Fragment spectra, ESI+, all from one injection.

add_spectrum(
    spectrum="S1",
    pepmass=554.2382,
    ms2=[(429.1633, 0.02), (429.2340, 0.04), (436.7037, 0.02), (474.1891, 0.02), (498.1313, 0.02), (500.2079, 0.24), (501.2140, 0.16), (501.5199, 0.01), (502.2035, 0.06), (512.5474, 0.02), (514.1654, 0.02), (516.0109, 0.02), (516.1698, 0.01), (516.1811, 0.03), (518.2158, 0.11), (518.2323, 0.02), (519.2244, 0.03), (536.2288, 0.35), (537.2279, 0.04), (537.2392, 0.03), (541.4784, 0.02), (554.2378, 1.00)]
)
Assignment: Mass differences fit H2O to 536.2288, 2 H2O to 518.2158, 3 H2O to 500.2079. Candidate ion formulas, none certain: C30H36NO9+ (score 0.75, explains 70%); C28H37NNaO9+ (score 0.22, explains 71%). The first would be C30H35NO9 as [M+H]+. Assuming C30H36NO9+: assigned ions: 536.2288 C30H34NO8+, 518.2158 C30H32NO7+, 502.2035 C26H32NO9+, 501.2140 C27H33O9+, 500.2079 C30H30NO6+, 474.1891 C28H28NO6+, 429.1633 C27H25O5+. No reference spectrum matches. RT 512 s. Collision energy 15.

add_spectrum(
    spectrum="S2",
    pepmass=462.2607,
    ms2=[(105.0687, 0.08, "C8H9+"), (117.0687, 0.04, "C9H9+"), (119.0854, 0.06, "C9H11+"), (126.0206, 0.26, "C2H8NO3S+"), (131.0829, 0.06), (133.0993, 0.05, "C10H13+"), (143.0847, 0.09, "C11H11+"), (145.1006, 0.04, "C11H13+"), (157.0988, 0.14, "C12H13+"), (159.1139, 0.08), (169.0995, 0.07, "C13H13+"), (183.1150, 0.08, "C14H15+"), (185.0950, 0.04, "C13H13O+"), (185.1301, 0.05, "C14H17+"), (186.1369, 0.04), (199.1441, 0.08), (208.0612, 0.09), (209.1314, 0.16, "C16H17+"), (213.1606, 0.09, "C16H21+"), (227.1387, 0.05), (227.1752, 0.04), (237.1609, 0.04, "C18H21+"), (293.2219, 0.07, "C22H29+ (loss of C4H11NO4S)"), (319.2385, 0.22, "C24H31+ (loss of C2H9NO4S)"), (320.2424, 0.05), (337.2479, 0.44, "C24H33O+ (loss of C2H7NO3S)"), (338.2511, 0.13), (462.2604, 1.00, "C26H40NO4S+ (precursor)")]
)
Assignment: Tentative composition C26H40NO4S+. (p = 0.64). RT 519 s. Collision energy 15.

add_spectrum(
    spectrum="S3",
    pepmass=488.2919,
    ms2=[(148.0504, 0.01), (166.1148, 0.01), (172.9296, 0.01), (293.7375, 0.01), (299.2054, 0.01), (334.9767, 0.01), (358.8301, 0.01), (394.0712, 0.01), (395.2490, 0.01), (407.7486, 0.01), (413.2606, 0.08, "C24H38NaO4+ (loss of C2H5NO2)"), (414.2649, 0.03), (434.2478, 0.01), (450.2251, 0.01), (452.2193, 0.01), (452.2628, 0.01), (452.2756, 0.01), (453.2771, 0.01), (469.9115, 0.01), (470.2819, 0.11, "C26H41NNaO5+ (loss of H2O)"), (471.2777, 0.01), (471.2869, 0.01), (475.9590, 0.01), (488.2908, 1.00, "C26H43NNaO6+ (precursor)")]
)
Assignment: Likely glycocholic acid, CC(CCC(=O)NCC(=O)O)C1CCC2C3C(O)CC4CC(O)CCC4(C)C3CC(O)C12C or a close isomer (C26H43NO6, [M+Na]+). A better scan would help confirm this. (p = 0.76). RT 587 s. Collision energy 15.
Candidates for C26H43NO6 [M+Na]+, with the chance of each: glycocholic acid, CC(CCC(=O)NCC(=O)O)C1CCC2C3C(O)CC4CC(O)CCC4(C)C3CC(O)C12C (0.35) | CC(CCC(=O)NCC(=O)O)C1CCC2C3CC(O)C4CC(O)CCC4(C)C3CC(O)C12C (0.10) | CC(CCC(=O)NCC(=O)O)C1CCC2C3(O)CCC4CC(O)CCC4(C)C3CC(O)C12C (0.04) | none of these (0.51)

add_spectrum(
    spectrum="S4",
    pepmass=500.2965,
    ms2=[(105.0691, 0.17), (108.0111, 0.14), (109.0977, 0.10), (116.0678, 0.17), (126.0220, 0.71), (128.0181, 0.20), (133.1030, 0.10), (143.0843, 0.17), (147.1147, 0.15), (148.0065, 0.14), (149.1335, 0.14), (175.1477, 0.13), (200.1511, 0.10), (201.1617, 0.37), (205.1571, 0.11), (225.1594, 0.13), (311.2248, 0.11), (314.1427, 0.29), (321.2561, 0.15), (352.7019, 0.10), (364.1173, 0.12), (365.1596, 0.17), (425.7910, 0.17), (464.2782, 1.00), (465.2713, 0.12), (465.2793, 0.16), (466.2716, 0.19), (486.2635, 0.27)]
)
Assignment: Mass differences fit 2 H2O to 464.2782. Small ions: 149.1335 C11H17+. Candidate ion formulas, none certain: C22H47NO9P+ (score 0.22, explains 81%). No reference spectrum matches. RT 641 s. Collision energy 15.

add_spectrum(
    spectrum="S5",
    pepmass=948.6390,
    ms2=[(319.2390, 0.05), (337.2487, 0.16), (412.2801, 1.00), (413.2831, 0.22), (430.2900, 0.63), (431.2939, 0.15), (448.3002, 0.25), (449.3035, 0.07), (466.3109, 0.40), (467.3141, 0.10), (931.6125, 0.41, "C52H87N2O12+ (loss of NH3)"), (932.6166, 0.26, "C51H86N3O12+ (loss of CH4)"), (933.6181, 0.07)]
)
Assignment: Tentatively glycocholic acid, CC(CCC(=O)NCC(=O)O)C1CCC2C3C(O)CC4CC(O)CCC4(C)C3CC(O)C12C (C26H43NO6, [2M+NH4]+). Another ion of the same compound would help confirm this. (p = 0.70). RT 586 s. Collision energy 15.

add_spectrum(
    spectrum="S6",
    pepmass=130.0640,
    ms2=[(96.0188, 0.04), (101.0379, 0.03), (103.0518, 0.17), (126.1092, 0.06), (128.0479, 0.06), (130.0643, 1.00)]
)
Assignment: The ion is C9H8N+. RT 86 s. Collision energy 15.

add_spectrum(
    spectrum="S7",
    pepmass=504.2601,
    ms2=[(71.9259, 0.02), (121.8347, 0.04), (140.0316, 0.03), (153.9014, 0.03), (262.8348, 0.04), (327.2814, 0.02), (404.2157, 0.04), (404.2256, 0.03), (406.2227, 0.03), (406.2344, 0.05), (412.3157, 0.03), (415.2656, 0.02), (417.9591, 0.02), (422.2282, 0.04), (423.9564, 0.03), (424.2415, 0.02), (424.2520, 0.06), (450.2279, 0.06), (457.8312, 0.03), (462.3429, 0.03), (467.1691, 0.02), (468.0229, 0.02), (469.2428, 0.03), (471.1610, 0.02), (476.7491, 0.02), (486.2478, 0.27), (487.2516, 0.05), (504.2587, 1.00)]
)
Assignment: Mass differences fit H2O to 486.2478, 3 H2O to 450.2279. Formula: undetermined. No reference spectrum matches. RT 589 s. Collision energy 15.

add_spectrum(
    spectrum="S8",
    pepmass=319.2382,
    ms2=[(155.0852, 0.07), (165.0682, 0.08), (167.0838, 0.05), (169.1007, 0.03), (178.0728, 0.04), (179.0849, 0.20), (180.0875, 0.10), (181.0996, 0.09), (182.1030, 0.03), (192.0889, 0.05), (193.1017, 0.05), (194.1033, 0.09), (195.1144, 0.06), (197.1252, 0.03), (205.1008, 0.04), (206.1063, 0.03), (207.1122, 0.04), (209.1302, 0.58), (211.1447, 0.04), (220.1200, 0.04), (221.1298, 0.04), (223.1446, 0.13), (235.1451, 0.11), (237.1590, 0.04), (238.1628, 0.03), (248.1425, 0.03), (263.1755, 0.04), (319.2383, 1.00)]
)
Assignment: Candidate ion formulas, none certain: C19H31N2O2+ (score 0.36, explains 75%). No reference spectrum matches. RT 588 s. Collision energy 15.

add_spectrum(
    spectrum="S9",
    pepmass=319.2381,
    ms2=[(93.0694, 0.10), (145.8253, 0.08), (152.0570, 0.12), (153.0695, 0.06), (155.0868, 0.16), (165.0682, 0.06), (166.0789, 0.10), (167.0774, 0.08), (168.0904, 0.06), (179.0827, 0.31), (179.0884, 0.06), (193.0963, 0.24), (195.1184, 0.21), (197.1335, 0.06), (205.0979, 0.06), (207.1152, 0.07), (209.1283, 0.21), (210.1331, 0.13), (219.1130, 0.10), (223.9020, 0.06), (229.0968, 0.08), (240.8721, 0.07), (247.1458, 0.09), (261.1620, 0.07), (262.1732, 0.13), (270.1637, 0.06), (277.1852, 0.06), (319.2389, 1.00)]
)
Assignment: Formula: undetermined. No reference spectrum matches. RT 514 s. Collision energy 15.

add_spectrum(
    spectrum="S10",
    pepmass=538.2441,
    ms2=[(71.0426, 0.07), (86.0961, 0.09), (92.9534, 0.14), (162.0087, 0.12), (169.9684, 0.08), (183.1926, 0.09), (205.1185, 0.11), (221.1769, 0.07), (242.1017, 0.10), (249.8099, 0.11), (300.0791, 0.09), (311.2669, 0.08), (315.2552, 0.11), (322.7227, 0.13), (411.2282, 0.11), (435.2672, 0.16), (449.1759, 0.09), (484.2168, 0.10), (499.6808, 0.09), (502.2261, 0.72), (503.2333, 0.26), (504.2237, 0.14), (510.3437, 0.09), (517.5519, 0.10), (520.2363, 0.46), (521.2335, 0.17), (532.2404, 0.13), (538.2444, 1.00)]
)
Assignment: Mass differences fit H2O to 520.2363, 2 H2O to 502.2261. Small ions: 86.0961 C5H12N+. Formula: undetermined. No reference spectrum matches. RT 681 s. Collision energy 15.

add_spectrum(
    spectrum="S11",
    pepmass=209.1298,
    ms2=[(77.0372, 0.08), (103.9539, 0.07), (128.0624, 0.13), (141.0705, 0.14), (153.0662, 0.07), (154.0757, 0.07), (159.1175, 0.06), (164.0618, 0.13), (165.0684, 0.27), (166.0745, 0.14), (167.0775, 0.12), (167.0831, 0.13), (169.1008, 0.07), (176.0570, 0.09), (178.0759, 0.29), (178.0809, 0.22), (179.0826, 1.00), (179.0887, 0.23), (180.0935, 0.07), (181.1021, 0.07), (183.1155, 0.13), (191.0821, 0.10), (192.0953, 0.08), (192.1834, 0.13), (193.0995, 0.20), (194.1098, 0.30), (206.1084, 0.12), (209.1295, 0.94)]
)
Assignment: Tentative composition C16H17+. The call may need more than this one scan. RT 514 s. Collision energy 15.

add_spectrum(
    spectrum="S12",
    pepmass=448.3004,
    ms2=[(105.0681, 0.08, "C8H9+"), (119.0841, 0.08, "C9H11+"), (131.0838, 0.13, "C10H11+"), (143.0841, 0.09, "C11H11+"), (145.1004, 0.10, "C11H13+"), (157.0992, 0.17, "C12H13+"), (159.1159, 0.16, "C12H15+"), (169.1020, 0.07, "C13H13+"), (171.1129, 0.09), (183.1161, 0.15, "C14H15+"), (184.1172, 0.09), (197.1318, 0.12, "C15H17+"), (199.1451, 0.10, "C15H19+"), (209.1306, 0.36, "C16H17+"), (213.1612, 0.21, "C16H21+"), (225.1616, 0.07, "C17H21+"), (227.1404, 0.14, "C16H19O+"), (227.1771, 0.08, "C17H23+"), (241.1919, 0.08, "C18H25+"), (277.1934, 0.06), (319.2375, 0.36, "C24H31+ (loss of C2H11NO5)"), (320.2400, 0.15), (337.2467, 0.69), (338.2533, 0.17), (412.2793, 1.00, "C26H38NO3+ (loss of 2 H2O)"), (413.2809, 0.17), (414.2846, 0.06), (430.2873, 0.09)]
)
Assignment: Tentatively glycocholic acid, CC(CCC(=O)NCC(=O)O)C1CCC2C3C(O)CC4CC(O)CCC4(C)C3CC(O)C12C (C26H43NO6, [M+H-H2O]+). (p = 0.59). RT 586 s. Collision energy 15.
Candidates for C26H43NO6 [M+H-H2O]+, with the chance of each: glycocholic acid, CC(CCC(=O)NCC(=O)O)C1CCC2C3C(O)CC4CC(O)CCC4(C)C3CC(O)C12C (0.59) | CC(CCC(=O)NCC(=O)O)C1CCC2C3(O)CCC4CC(O)CCC4(C)C3CC(O)C12C (0.05) | none of these (0.36)

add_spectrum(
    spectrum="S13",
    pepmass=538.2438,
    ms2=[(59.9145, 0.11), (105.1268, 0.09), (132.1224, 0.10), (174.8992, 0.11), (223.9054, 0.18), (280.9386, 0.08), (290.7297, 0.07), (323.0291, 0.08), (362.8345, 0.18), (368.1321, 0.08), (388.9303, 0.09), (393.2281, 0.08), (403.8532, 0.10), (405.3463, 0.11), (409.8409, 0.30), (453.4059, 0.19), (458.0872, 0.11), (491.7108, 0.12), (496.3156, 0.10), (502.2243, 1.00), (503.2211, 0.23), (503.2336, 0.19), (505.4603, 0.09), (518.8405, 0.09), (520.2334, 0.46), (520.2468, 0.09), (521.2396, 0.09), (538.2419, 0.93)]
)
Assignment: Mass differences fit H2O to 520.2334, 2 H2O to 502.2243. Formula: undetermined. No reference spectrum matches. RT 649 s. Collision energy 15.

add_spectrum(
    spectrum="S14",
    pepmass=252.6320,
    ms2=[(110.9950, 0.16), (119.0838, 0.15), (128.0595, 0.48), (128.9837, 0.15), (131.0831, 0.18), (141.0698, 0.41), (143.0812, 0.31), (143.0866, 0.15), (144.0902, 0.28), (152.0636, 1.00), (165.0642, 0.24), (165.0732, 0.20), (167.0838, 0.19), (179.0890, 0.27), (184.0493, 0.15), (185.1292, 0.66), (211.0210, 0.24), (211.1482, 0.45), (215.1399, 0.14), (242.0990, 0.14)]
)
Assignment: Reads as multiply charged ion. Another ion of the same compound would help confirm this. (p = 0.90). RT 590 s. Collision energy 15.

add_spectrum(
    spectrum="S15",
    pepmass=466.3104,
    ms2=[(131.0843, 0.06, "C10H11+"), (143.0837, 0.06, "C11H11+"), (145.1003, 0.13, "C11H13+"), (147.1156, 0.05, "C11H15+"), (157.1000, 0.09, "C12H13+"), (158.0799, 0.06, "C7H12NO3+ from *C(C)CCC(=O)NCC(=O)O"), (159.1151, 0.10, "C12H15+"), (169.0987, 0.07, "C13H13+"), (183.1147, 0.08, "C14H15+"), (185.1306, 0.07, "C14H17+"), (199.1458, 0.09, "C15H19+"), (209.1304, 0.25, "C16H17+"), (210.1331, 0.06), (211.1449, 0.05, "C16H19+"), (213.1618, 0.11, "C16H21+"), (225.1605, 0.05, "C17H21+"), (227.1416, 0.18, "C16H19O+"), (227.1756, 0.05), (241.1937, 0.06, "C18H25+"), (293.2215, 0.08), (319.2386, 0.33, "C24H31+ (loss of C2H13NO6)"), (320.2401, 0.06), (337.2486, 0.60, "C24H33O+ (loss of C2H11NO5)"), (338.2524, 0.18), (412.2797, 1.00), (413.2831, 0.33), (414.2852, 0.06), (430.2902, 0.11, "C26H40NO4+ (loss of 2 H2O)")]
)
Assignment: Likely glycocholic acid, CC(CCC(=O)NCC(=O)O)C1CCC2C3C(O)CC4CC(O)CCC4(C)C3CC(O)C12C (C26H43NO6, [M+H]+). A better scan would help confirm this. (p = 0.83). RT 587 s. Collision energy 15.
Candidates for C26H43NO6 [M+H]+, with the chance of each: glycocholic acid, CC(CCC(=O)NCC(=O)O)C1CCC2C3C(O)CC4CC(O)CCC4(C)C3CC(O)C12C (0.83) | none of these (0.17)

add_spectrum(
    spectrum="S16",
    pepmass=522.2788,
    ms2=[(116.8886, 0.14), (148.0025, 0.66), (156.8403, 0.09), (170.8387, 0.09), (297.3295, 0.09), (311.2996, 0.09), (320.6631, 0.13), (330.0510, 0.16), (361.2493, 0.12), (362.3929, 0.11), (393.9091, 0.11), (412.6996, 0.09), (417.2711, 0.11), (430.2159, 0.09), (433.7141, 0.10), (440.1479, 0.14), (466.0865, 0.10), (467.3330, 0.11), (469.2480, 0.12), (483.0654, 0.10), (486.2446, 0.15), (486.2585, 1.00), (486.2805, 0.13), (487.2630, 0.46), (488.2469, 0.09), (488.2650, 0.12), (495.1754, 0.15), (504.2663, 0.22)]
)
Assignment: Mass differences fit H2O to 504.2663, 2 H2O to 486.2585. Candidate ion formulas, none certain: C26H40N3O8+ (score 0.23, explains 50%). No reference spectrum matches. RT 650 s. Collision energy 15.

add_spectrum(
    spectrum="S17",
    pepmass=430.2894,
    ms2=[(93.0693, 0.10, "C7H9+"), (105.0689, 0.09, "C8H9+"), (119.0849, 0.12, "C9H11+"), (131.0850, 0.12, "C10H11+"), (133.0992, 0.14, "C10H13+"), (143.0841, 0.10, "C11H11+"), (145.0999, 0.20, "C11H13+"), (155.0838, 0.12, "C12H11+"), (157.0991, 0.27, "C12H13+"), (159.1143, 0.13, "C12H15+"), (169.0982, 0.20), (171.1144, 0.12, "C13H15+"), (183.1142, 0.15, "C14H15+"), (185.1301, 0.16, "C14H17+"), (199.1451, 0.11, "C15H19+"), (209.1305, 0.50, "C16H17+"), (210.1326, 0.09), (211.1460, 0.20, "C16H19+"), (213.1600, 0.16), (223.1499, 0.09), (225.1611, 0.09, "C17H21+"), (227.1392, 0.25), (237.1635, 0.09, "C18H21+ (loss of C8H19NO4)"), (319.2380, 0.46, "C24H31+ (loss of C2H9NO4)"), (337.2487, 0.88, "C24H33O+ (loss of C2H7NO3)"), (338.2553, 0.14), (412.2797, 1.00, "C26H38NO3+ (loss of H2O)"), (413.2814, 0.32)]
)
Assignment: Likely glycocholic acid, CC(CCC(=O)NCC(=O)O)C1CCC2C3C(O)CC4CC(O)CCC4(C)C3CC(O)C12C (C26H43NO6, [M+H-2H2O]+). Likely class: Steroids and steroid derivatives. (p = 0.84). RT 585 s. Collision energy 15.
Candidates for C26H43NO6 [M+H-2H2O]+, with the chance of each: glycocholic acid, CC(CCC(=O)NCC(=O)O)C1CCC2C3C(O)CC4CC(O)CCC4(C)C3CC(O)C12C (0.84) | none of these (0.16)

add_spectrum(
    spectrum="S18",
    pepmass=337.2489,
    ms2=[(142.0758, 0.14), (143.0845, 0.18, "C11H11+ (loss of C13H22O)"), (155.0839, 0.22, "C12H11+ (loss of C12H22O)"), (157.0984, 0.28), (159.1159, 0.09, "C12H15+ (loss of C12H18O)"), (165.0683, 0.10, "C13H9+ (loss of C11H24O)"), (168.0918, 0.17), (169.0981, 0.13), (171.1153, 0.11, "C13H15+ (loss of C11H18O)"), (179.0852, 0.16, "C14H11+ (loss of C10H22O)"), (181.0981, 0.23), (183.1143, 0.33, "C14H15+ (loss of C10H18O)"), (185.1302, 0.09, "C14H17+ (loss of C10H16O)"), (194.1076, 0.16), (195.1145, 0.16, "C15H15+ (loss of C9H18O)"), (197.1294, 0.16, "C15H17+ (loss of C9H16O)"), (199.1462, 0.13, "C15H19+ (loss of C9H14O)"), (209.1299, 1.00, "C16H17+ (loss of C8H16O)"), (210.1325, 0.21), (211.1475, 0.12, "C16H19+ (loss of C8H14O)"), (223.1452, 0.20, "C17H19+ (loss of C7H14O)"), (227.1387, 0.20), (227.1444, 0.09, "C16H19O+ (loss of C8H14)"), (251.1784, 0.09, "C19H23+ (loss of C5H10O)"), (293.2230, 0.14, "C22H29+ (loss of C2H4O)"), (319.2401, 0.51, "C24H31+ (loss of H2O)"), (320.2443, 0.11), (337.2489, 0.79, "C24H33O+ (precursor)")]
)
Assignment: Tentative composition C24H33O+. (p = 0.54). RT 587 s. Collision energy 15.

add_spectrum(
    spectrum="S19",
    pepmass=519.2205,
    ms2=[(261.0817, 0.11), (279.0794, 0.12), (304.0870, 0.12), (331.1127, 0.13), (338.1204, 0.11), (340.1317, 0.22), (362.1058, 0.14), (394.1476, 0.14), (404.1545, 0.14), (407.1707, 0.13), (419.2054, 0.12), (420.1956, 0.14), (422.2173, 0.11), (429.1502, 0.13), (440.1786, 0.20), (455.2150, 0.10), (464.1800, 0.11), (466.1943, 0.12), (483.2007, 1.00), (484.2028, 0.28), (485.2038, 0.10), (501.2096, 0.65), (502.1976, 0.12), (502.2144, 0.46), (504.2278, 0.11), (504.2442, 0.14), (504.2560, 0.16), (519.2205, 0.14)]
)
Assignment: Mass differences fit H2O to 501.2096, 2 H2O to 483.2007. Candidate ion formulas, none certain: C26H32N4NaO6+ (score 0.09, explains 91%). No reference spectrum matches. RT 590 s. Collision energy 15.

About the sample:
MS platform: Waters SYNAPT G2-S
